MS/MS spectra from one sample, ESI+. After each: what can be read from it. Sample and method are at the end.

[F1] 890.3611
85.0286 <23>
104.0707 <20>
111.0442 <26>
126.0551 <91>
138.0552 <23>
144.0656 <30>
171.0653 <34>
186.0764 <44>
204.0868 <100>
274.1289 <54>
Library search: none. No formula scored well. Low-mass fragments fit 171.0653 C8H11O4+, 144.0656 C6H10NO3+, 126.0551 C6H8NO2+. Retention time: 0.9 min.

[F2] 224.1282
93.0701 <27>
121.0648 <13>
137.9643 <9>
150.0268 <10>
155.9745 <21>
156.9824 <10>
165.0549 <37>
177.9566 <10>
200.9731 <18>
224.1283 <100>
Composition C12H18NO3+; not identified further. This scan alone may not settle the call. Retention time: 0.9 min.

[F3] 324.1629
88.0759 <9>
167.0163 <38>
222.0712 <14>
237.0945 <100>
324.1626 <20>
Assigned ions: 237.0945 C13H17O2S+, 167.0163 C8H7O2S+, 88.0759 C4H10NO+. Best ion formula, uncertain: C17H26NO3S+. (p = 0.64). Retention time: 2.7 min.

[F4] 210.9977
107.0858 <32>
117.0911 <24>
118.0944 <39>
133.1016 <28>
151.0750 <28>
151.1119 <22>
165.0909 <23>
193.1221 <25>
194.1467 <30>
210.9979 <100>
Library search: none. No formula scored well. Retention time: 3.4 min.

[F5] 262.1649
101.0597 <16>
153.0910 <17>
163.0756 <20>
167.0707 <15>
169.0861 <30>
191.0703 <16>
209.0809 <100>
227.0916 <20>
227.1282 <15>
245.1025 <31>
Best ion formula, uncertain: C12H24NO5+. The call may need more than this one scan. Retention time: 3.4 min.

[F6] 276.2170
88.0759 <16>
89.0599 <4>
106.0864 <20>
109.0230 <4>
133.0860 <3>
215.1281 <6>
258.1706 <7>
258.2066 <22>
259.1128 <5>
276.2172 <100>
Fragment formulas: 258.2066 C14H28NO3+, 106.0864 C4H12NO2+, 88.0759 C4H10NO+. C14H30NO4+; most likely C14H29NO4 as [M+H]+. No structure assigned. Likely class: Fatty Acyls. (p = 0.86). Retention time: 3.9 min.

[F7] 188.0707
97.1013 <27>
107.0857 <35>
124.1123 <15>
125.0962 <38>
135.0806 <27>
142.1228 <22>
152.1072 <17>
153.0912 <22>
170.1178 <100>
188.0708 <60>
Best ion formula, uncertain: C11H10NO2+. The call may need more than this one scan. Much of the strong signal is not assigned to this ion. Retention time: 4.0 min.

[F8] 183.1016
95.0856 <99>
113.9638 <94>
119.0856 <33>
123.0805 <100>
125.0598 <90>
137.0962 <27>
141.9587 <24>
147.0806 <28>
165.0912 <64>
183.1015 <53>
Assigned ions: 165.0912 C10H13O2+, 147.0806 C10H11O+, 125.0598 C7H9O2+, 123.0805 C8H11O+, 119.0856 C9H11+, 95.0856 C7H11+. C10H15O3+; most likely C10H14O3 as [M+H]+. No structure assigned. (p = 0.77). Retention time: 4.3 min.

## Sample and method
Source given for the study: Ocean Environmental Samples
MS platform: Q Exactive
Method: Q Exactive
Title: 220420 EcoHABMBARI0421 EnvMetabOrbi
MassIVE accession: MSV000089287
